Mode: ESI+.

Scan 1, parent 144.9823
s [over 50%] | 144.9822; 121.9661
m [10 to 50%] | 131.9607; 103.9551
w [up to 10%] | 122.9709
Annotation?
Ion formula probably C5H2N2NaS+. A better scan would help confirm this. Some main peaks are unassigned, so the spectrum may be mixed. Eluted at 8.6 min.

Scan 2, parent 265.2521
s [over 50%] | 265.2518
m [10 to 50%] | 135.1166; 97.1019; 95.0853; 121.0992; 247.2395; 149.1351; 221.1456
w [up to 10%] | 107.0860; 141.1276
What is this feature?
Composition C18H33O+; not identified further. Eluted at 8.0 min.

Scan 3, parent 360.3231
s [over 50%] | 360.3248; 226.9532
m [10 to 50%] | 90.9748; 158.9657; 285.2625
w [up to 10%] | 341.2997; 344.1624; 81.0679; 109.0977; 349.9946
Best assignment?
Ion formula probably C22H43NNaO+. This ion alone may not settle the call. Some main peaks are unassigned, so the spectrum may be mixed. Eluted at 8.8 min.

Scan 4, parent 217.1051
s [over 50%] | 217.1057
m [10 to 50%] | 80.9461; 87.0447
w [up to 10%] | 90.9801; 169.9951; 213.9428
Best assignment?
Reads as inorganic or metal-containing ion. A better scan would help confirm this. Estimated probability 0.73. Eluted at 8.8 min.

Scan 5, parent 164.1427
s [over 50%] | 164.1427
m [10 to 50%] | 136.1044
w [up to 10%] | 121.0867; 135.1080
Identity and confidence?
Ion formula probably C11H18N+. A better scan would help confirm this. Eluted at 8.6 min.

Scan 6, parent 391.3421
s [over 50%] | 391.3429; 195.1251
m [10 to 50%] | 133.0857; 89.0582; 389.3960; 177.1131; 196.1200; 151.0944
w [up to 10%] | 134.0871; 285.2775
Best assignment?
Likely formula C22H46O5 ([M+H]+, ion C22H47O5+). Eluted at 7.5 min.

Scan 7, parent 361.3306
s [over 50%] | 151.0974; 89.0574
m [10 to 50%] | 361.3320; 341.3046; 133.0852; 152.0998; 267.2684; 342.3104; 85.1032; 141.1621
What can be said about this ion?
Likely formula C21H44O4 ([M+H]+, ion C21H45O4+). Estimated probability 0.77. Eluted at 7.9 min.
Ranked candidates for C21H44O4 [M+H]+: 2-[2-(2-pentadecoxyethoxy)ethoxy]ethanol, CCCCCCCCCCCCCCCOCCOCCOCCO 0.44; 2-[2-[2-(2-methyltetradecan-3-yloxy)ethoxy]ethoxy]ethanol, CCCCCCCCCCCC(OCCOCCOCCO)C(C)C 0.05; 1-[2-[2-(2-heptoxyethoxy)ethoxy]ethoxy]octane, CCCCCCCCOCCOCCOCCOCCCCCCC 0.04; 1-[2-[2-(2-pentoxyethoxy)ethoxy]ethoxy]decane, CCCCCCCCCCOCCOCCOCCOCCCCC 0.03; other 0.44
Fragment ions: 141.1621 = C10H21+; 151.0974 = C6H15O4+; 267.2684 = C18H35O+ (C3H10O3 lost); 361.3320 = C21H45O4+ precursor

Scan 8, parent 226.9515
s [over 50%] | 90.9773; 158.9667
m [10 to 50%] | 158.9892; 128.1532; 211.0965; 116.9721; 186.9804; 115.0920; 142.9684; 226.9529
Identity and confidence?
Reads as inorganic or metal-containing ion. A better scan would help confirm this. Estimated probability 0.77. Eluted at 8.3 min.

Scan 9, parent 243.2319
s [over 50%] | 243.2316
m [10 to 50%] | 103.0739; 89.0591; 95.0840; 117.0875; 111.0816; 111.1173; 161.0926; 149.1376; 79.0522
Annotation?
Likely formula C15H30O2 ([M+H]+, ion C15H31O2+). Eluted at 7.5 min.

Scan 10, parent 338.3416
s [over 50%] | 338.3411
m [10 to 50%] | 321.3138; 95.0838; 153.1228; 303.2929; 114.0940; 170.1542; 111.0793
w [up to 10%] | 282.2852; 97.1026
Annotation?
Ion formula probably C22H44NO+. Eluted at 8.8 min.

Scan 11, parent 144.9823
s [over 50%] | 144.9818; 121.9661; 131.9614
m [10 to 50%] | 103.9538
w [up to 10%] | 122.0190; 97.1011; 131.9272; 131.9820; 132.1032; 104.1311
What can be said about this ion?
Likely chromium adduct ion: CrC2H7NO3+. Estimated probability 0.86. Eluted at 7.8 min.

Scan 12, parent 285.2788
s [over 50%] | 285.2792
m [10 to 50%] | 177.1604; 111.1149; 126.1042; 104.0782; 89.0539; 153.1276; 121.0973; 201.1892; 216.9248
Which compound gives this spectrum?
Ion formula probably C18H37O2+. A better scan would help confirm this. Eluted at 8.5 min.

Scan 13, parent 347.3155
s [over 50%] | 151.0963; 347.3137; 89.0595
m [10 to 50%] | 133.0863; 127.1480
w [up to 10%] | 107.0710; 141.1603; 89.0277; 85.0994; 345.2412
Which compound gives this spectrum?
Tentatively 2-[2-(2-tetradecoxyethoxy)ethoxy]ethanol, CCCCCCCCCCCCCCOCCOCCOCCO or a related isomer (C20H42O4, [M+H]+). Class: Organooxygen compounds. Estimated probability 0.69. Eluted at 7.5 min.
Ranked candidates for C20H42O4 [M+H]+: 2-[2-(2-tetradecoxyethoxy)ethoxy]ethanol, CCCCCCCCCCCCCCOCCOCCOCCO 0.69; other 0.31
Fragment ions: 85.0994 = C6H13+; 107.0710 = C4H11O3+; 127.1480 = C9H19+; 151.0963 = C6H15O4+ (C14H28 lost); 347.3137 = C20H43O4+ precursor

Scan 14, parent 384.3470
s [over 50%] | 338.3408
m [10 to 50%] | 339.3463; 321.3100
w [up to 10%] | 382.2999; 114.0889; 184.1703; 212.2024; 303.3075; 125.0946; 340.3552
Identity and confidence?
Ion formula probably C23H46NO3+. Estimated probability 0.88. Eluted at 8.0 min.
Fragment ions: 125.0946 = C8H13O+; 184.1703 = C11H22NO+; 212.2024 = C13H26NO+ (C10H20O2 lost); 303.3075 = C22H39+ (CH7NO3 lost); 338.3408 = C22H44NO+ (CH2O2 lost); 340.3552 = C22H46NO+ (CO2 lost)

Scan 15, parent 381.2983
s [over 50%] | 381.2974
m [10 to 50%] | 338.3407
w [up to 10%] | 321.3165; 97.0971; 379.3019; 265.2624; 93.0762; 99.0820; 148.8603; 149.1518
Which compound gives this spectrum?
Ion formula probably C21H42NaO4+. This ion alone may not settle the call. Eluted at 8.0 min.

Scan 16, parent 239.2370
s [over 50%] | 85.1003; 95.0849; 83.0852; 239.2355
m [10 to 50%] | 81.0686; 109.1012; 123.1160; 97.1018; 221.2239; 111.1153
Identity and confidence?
Tentatively Palmitic acid, CCCCCCCCCCCCCCCC(=O)O or a related isomer (C16H32O2, [M+H-H2O]+). Class: Fatty Acyls. Estimated probability 0.61. Eluted at 7.8 min.
Ranked candidates for C16H32O2 [M+H-H2O]+: Palmitic acid, CCCCCCCCCCCCCCCC(=O)O 0.61; other 0.39
Fragment ions: 81.0686 = C6H9+ (C10H22O lost); 83.0852 = C6H11+ (C10H20O lost); 85.1003 = C6H13+ (C10H18O lost); 95.0849 = C7H11+ (C9H20O lost); 97.1018 = C7H13+ (C9H18O lost); 109.1012 = C8H13+ (C8H18O lost); 111.1153 = C8H15+ (C8H16O lost); 123.1160 = C9H15+ (C7H16O lost); 221.2239 = C16H29+ (H2O lost); 239.2355 = C16H31O+ precursor

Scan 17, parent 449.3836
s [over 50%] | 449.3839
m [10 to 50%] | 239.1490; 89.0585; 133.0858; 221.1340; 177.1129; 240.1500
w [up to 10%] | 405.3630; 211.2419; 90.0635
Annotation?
Tentatively CCCCCCCCCCCCCCCOCCOCCOCCOCCOCCO or a related isomer (C25H52O6, [M+H]+). Class: Organooxygen compounds. Estimated probability 0.52. Eluted at 7.9 min.
Ranked candidates for C25H52O6 [M+H]+: CCCCCCCCCCCCCCCOCCOCCOCCOCCOCCO 0.40; other 0.60
Fragment ions: 211.2419 = C15H31+; 239.1490 = C10H23O6+; 449.3839 = C25H53O6+ precursor

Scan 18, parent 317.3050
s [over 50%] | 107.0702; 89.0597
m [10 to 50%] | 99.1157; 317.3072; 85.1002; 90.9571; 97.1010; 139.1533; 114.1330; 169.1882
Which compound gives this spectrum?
Ion formula probably C19H41O3+. Estimated probability 0.81. Eluted at 8.0 min.
Ranked candidates for C19H40O3 [M+H]+: 2-methoxy-3-pentadecoxypropan-1-ol, CCCCCCCCCCCCCCCOCC(CO)OC 0.11; 2-(2-pentadecoxyethoxy)ethanol, CCCCCCCCCCCCCCCOCCOCCO 0.04; other 0.85
Fragment ions: 85.1002 = C6H13+; 97.1010 = C7H13+; 99.1157 = C7H15+; 107.0702 = C4H11O3+; 317.3072 = C19H41O3+ precursor

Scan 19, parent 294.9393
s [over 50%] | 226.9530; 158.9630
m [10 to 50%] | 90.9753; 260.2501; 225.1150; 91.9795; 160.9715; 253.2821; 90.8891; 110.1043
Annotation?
Reads as inorganic or metal-containing ion. Estimated probability 0.80. Eluted at 8.9 min.

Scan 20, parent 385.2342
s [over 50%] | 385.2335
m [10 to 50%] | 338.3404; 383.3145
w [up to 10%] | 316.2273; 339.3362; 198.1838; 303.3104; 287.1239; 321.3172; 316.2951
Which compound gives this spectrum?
Ion formula probably C22H34NaO4+. This ion alone may not settle the call. Eluted at 8.1 min.

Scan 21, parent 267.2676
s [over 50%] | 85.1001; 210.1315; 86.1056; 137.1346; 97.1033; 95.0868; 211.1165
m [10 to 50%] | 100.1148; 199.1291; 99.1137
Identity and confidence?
Composition C18H35O+; not identified further. Some main peaks are unassigned, so the spectrum may be mixed. Eluted at 8.5 min.

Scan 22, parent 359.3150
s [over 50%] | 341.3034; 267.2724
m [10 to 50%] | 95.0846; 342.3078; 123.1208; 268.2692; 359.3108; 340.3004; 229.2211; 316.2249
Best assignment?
A weak lead: MG 18:0, C21H42O4, [M+H]+. Estimated probability 0.55. Eluted at 8.1 min.
Fragment ions: 95.0846 = C7H11+; 341.3034 = C21H41O3+ (H2O lost)

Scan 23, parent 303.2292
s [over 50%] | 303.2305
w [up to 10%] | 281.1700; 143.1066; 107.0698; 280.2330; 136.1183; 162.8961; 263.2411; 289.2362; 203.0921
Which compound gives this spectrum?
Ion formula probably C18H32NaO2+. This ion alone may not settle the call. Eluted at 7.5 min.

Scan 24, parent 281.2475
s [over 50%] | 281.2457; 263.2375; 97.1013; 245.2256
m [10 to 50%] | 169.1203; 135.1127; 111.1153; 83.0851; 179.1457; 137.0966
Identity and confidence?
Composition C18H33O2+; not identified further. Eluted at 7.5 min.

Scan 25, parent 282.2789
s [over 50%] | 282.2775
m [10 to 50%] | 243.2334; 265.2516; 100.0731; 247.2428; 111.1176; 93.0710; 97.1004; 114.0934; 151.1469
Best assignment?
Ion formula probably C18H36NO+. Eluted at 7.5 min.

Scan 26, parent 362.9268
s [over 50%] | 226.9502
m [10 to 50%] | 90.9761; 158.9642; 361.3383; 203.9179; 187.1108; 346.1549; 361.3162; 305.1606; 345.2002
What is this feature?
Reads as inorganic or metal-containing ion. A better scan would help confirm this. Estimated probability 0.78. Eluted at 8.9 min.

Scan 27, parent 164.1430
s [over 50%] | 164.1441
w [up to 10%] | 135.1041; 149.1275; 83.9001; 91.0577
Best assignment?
Likely formula C11H17N ([M+H]+, ion C11H18N+). Eluted at 8.3 min.

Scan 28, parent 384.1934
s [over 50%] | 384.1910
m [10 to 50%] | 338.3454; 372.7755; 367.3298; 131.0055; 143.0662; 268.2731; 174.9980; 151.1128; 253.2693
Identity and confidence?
Ion formula probably C24H27NNaO2+. This ion alone may not settle the call. Some main peaks are unassigned, so the spectrum may be mixed. Eluted at 7.5 min.

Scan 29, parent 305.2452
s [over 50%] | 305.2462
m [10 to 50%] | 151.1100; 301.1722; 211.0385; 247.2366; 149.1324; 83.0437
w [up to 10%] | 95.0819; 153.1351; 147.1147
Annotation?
Likely formula C18H34O2 ([M+Na]+, ion C18H34NaO2+). This ion alone may not settle the call. Estimated probability 0.70. Eluted at 8.0 min.
Fragment ions: 149.1324 = C11H17+ (C7H17NaO2 lost); 305.2462 = C18H34NaO2+ precursor

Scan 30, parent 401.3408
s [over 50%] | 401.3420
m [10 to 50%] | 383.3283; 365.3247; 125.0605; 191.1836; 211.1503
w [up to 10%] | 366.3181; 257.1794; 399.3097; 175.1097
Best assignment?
Ion formula probably C27H45O2+. Eluted at 8.5 min.

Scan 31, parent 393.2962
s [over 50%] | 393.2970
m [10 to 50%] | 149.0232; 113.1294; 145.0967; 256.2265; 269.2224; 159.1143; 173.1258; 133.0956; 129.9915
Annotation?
Ion formula probably C22H42NaO4+. A better scan would help confirm this. Eluted at 8.8 min.

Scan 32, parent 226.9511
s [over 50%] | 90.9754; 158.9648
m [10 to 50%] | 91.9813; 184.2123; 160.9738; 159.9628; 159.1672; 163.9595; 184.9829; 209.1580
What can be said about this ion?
Reads as inorganic or metal-containing ion. Estimated probability 0.80. Eluted at 8.8 min.

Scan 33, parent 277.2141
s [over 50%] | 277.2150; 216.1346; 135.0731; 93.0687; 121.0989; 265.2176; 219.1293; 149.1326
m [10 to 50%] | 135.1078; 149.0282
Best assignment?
Ion formula probably C16H30NaO2+. This ion alone may not settle the call. Some main peaks are unassigned, so the spectrum may be mixed. Eluted at 7.4 min.

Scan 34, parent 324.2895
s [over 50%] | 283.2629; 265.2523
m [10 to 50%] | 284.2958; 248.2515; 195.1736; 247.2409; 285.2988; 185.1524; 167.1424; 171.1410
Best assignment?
Ion formula probably C20H38NO2+. Estimated probability 0.83. Eluted at 8.0 min.
Fragment ions: 167.1424 = C11H19O+ (C9H19NO lost); 185.1524 = C11H21O2+ (C9H17N lost); 195.1736 = C13H23O+ (C7H15NO lost); 247.2409 = C18H31+ (C2H7NO2 lost); 265.2523 = C18H33O+ (C2H5NO lost); 283.2629 = C18H35O2+ (C2H3N lost)

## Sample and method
Species: Homo sapiens
MS platform: maXis
Material: hand skin swab
Extract: ethanol-water (1:1)
Method: maXis Impact, ESI positive
Time: 4 months after first collection (Time2)
Dataset: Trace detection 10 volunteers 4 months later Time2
